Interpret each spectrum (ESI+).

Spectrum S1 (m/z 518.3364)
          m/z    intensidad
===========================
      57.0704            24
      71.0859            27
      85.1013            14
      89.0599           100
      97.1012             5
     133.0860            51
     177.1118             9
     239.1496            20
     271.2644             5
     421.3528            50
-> Tentatively CCCCCCCCCCCCCOCCOCCOCCOCCOCCOS(=O)(=O)O or a related isomer (C23H48O9S, [M+NH4]+). Likely class: Organic sulfuric acids and derivatives. RT 5.6 min.
Candidates for C23H48O9S [M+NH4]+, with the chance of each: CCCCCCCCCCCCCOCCOCCOCCOCCOCCOS(=O)(=O)O (0.69); none of these (0.31)
Peak assignments: 57.0704 C4H9+; 71.0859 C5H11+; 85.1013 C6H13+; 89.0599 C4H9O2+; 97.1012 C7H13+; 133.0860 C6H13O3+; 177.1118 C8H17O4+; 239.1496 C10H23O6+; 271.2644 C17H35O2+; 421.3528 C23H49O6+

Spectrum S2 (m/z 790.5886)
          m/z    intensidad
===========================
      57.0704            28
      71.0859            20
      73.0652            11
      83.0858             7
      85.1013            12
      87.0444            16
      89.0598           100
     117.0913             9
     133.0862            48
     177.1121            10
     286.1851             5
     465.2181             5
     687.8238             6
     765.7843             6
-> Likely formula C39H80O14 ([M+NH4]+, ion C39H84NO14+). RT 6.0 min.
Candidates for C39H80O14 [M+NH4]+, with the chance of each: CCCCCCCCCCCCCOCCOCCOCCOCCOCCOCCOCCOCCOCCOCCOCCOCCOCCO (0.26); CC(C)CCCCCCCCCCOCCOCCOCCOCCOCCOCCOCCOCCOCCOCCOCCOCCOCCO (0.05); none of these (0.69)
Peak assignments: 57.0704 C4H9+; 71.0859 C5H11+; 73.0652 C4H9O+; 83.0858 C6H11+; 85.1013 C6H13+; 87.0444 C4H7O2+; 89.0598 C4H9O2+; 117.0913 C6H13O2+; 133.0862 C6H13O3+; 177.1121 C8H17O4+; 465.2181 C17H37O14+

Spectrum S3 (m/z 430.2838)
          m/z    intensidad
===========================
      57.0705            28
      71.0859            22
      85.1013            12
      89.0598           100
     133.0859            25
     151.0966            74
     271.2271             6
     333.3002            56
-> [M+NH4]+ of C19H40O7S; probably 2-[2-(2-tridecoxyethoxy)ethoxy]ethyl hydrogen sulfate, CCCCCCCCCCCCCOCCOCCOCCOS(=O)(=O)O or a near isomer. Likely class: Organic sulfuric acids and derivatives. RT 5.5 min.
Candidates for C19H40O7S [M+NH4]+, with the chance of each: 2-[2-(2-tridecoxyethoxy)ethoxy]ethyl hydrogen sulfate, CCCCCCCCCCCCCOCCOCCOCCOS(=O)(=O)O (0.70); none of these (0.30)
Peak assignments: 57.0705 C4H9+; 71.0859 C5H11+; 85.1013 C6H13+; 89.0598 C4H9O2+; 133.0859 C6H13O3+; 151.0966 C6H15O4+; 271.2271 C16H31O3+; 333.3002 C19H41O4+

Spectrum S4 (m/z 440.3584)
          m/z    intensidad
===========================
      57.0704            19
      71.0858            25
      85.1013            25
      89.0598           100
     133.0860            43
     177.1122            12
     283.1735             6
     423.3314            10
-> Tentatively CCCCCCCCCCOCCOCCOCCOCCOCCOCCO or a related isomer (C22H46O7, [M+NH4]+). Likely class: Organooxygen compounds. RT 5.3 min.
Candidates for C22H46O7 [M+NH4]+, with the chance of each: CCCCCCCCCCOCCOCCOCCOCCOCCOCCO (0.64); CC(C)CCCCCCCOCCOCCOCCOCCOCCOCCO (0.06); none of these (0.30)
Peak assignments: 57.0704 C4H9+; 71.0858 C5H11+; 85.1013 C6H13+; 89.0598 C4H9O2+; 133.0860 C6H13O3+; 177.1122 C8H17O4+; 423.3314 C22H47O7+

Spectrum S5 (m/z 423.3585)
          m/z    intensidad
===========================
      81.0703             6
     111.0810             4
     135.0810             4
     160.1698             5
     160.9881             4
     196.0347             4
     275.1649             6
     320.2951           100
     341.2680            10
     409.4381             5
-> Ion formula probably C25H47N2O3+. Likely class: Carboxylic acids and derivatives. RT 5.1 min.
Peak assignments: 81.0703 C6H9+; 111.0810 C7H11O+; 135.0810 C9H11O+; 160.1698 C9H22NO+; 320.2951 C21H38NO+

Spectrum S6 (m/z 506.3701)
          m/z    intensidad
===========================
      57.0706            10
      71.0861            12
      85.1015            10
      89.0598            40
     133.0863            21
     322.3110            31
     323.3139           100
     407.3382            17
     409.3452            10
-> Small ions: 133.0863 C6H13O3+, 89.0598 C4H9O2+, 85.1015 C6H13+, 71.0861 C5H11+. Commonly read as 133.0863 (polyethylene glycol unit), 89.0598 (polyethylene glycol unit), though other structures fit. RT 5.2 min.

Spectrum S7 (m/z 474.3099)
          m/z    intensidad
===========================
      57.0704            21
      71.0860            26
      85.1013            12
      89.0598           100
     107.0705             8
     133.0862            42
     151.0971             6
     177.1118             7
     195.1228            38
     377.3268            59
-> Tentatively CCCCCCCCCCCCCOCCOCCOCCOCCOS(=O)(=O)O or a related isomer (C21H44O8S, [M+NH4]+). Likely class: Organic sulfuric acids and derivatives. RT 5.6 min.
Candidates for C21H44O8S [M+NH4]+, with the chance of each: CCCCCCCCCCCCCOCCOCCOCCOCCOS(=O)(=O)O (0.62); none of these (0.38)
Peak assignments: 57.0704 C4H9+; 71.0860 C5H11+; 85.1013 C6H13+; 89.0598 C4H9O2+; 107.0705 C4H11O3+; 133.0862 C6H13O3+; 151.0971 C6H15O4+; 177.1118 C8H17O4+; 195.1228 C8H19O5+; 377.3268 C21H45O5+

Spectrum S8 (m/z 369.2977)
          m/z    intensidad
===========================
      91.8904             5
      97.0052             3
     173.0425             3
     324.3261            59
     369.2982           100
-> Ion formula C20H42NaO4+; adduct and structure open. This ion alone may not settle the call. RT 6.6 min.

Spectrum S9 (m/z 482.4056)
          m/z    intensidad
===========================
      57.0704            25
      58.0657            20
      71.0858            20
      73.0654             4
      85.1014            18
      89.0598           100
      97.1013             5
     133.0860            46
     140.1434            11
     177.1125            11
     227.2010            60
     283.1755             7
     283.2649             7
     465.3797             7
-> Ion formula C25H56NO7+; adduct and structure open. Likely class: Organooxygen compounds. A better scan would help confirm this. RT 5.6 min.
Peak assignments: 57.0704 C4H9+; 71.0858 C5H11+; 73.0654 C4H9O+; 85.1014 C6H13+; 97.1013 C7H13+; 227.2010 C14H27O2+; 283.1755 C12H27O7+; 465.3797 C25H53O7+

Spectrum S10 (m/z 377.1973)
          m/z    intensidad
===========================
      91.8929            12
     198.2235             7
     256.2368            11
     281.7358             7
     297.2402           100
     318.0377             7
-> Likely formula C16H34O6S ([M+Na]+, ion C16H34NaO6S+). A better scan would help confirm this. RT 5.1 min.
Candidates for C16H34O6S [M+Na]+, with the chance of each: 2-(2-dodecoxyethoxy)ethyl hydrogen sulfate, CCCCCCCCCCCCOCCOCCOS(=O)(=O)O (0.43); none of these (0.57)
Peak assignments: 297.2402 C16H34NaO3+

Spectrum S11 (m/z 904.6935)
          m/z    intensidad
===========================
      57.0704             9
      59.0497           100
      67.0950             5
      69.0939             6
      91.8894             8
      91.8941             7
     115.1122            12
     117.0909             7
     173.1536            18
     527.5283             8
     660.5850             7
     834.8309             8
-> Ion formula probably C46H98NO15+. RT 6.7 min.
Candidates for C46H94O15 [M+NH4]+, with the chance of each: CCCCOCC(C)OCC(C)OCC(C)OCC(C)OCC(C)OCC(C)OCC(C)OCC(C)OCC(C)OCC(C)OCC(C)OCC(C)OCC(C)OCC(C)O (0.30); CCCCOC(C)COC(C)COC(C)COC(C)COC(C)COC(C)COC(C)COC(C)COC(C)COC(C)COC(C)COC(C)COC(C)COC(C)CO (0.16); none of these (0.54)
Peak assignments: 57.0704 C4H9+; 59.0497 C3H7O+; 115.1122 C7H15O+; 117.0909 C6H13O2+; 173.1536 C10H21O2+

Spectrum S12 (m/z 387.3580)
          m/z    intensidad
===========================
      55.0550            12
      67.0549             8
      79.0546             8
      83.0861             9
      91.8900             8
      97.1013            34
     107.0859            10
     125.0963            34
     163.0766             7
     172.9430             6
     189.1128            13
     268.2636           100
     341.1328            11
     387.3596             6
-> Ion formula probably C22H47N2O3+. RT 4.7 min.
Peak assignments: 55.0550 C4H7+; 67.0549 C5H7+; 79.0546 C6H7+; 83.0861 C6H11+; 97.1013 C7H13+; 107.0859 C8H11+; 125.0963 C8H13O+; 268.2636 C17H34NO+; 387.3596 precursor

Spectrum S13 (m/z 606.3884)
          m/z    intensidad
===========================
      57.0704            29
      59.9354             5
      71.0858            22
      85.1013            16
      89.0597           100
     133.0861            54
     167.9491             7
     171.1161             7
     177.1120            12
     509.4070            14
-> Tentatively CCCCCCCCCCCCCOCCOCCOCCOCCOCCOCCOCCOS(=O)(=O)O or a related isomer (C27H56O11S, [M+NH4]+). Likely class: Organic sulfuric acids and derivatives. RT 5.7 min.
Candidates for C27H56O11S [M+NH4]+, with the chance of each: CCCCCCCCCCCCCOCCOCCOCCOCCOCCOCCOCCOS(=O)(=O)O (0.64); none of these (0.36)
Peak assignments: 57.0704 C4H9+; 71.0858 C5H11+; 85.1013 C6H13+; 89.0597 C4H9O2+; 133.0861 C6H13O3+; 171.1161 C13H15+; 177.1120 C8H17O4+

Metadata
Organism: Homo sapiens
MS platform: Q Exactive
Material: skin swab
Project: Pharm vs Control Skin study
Accession: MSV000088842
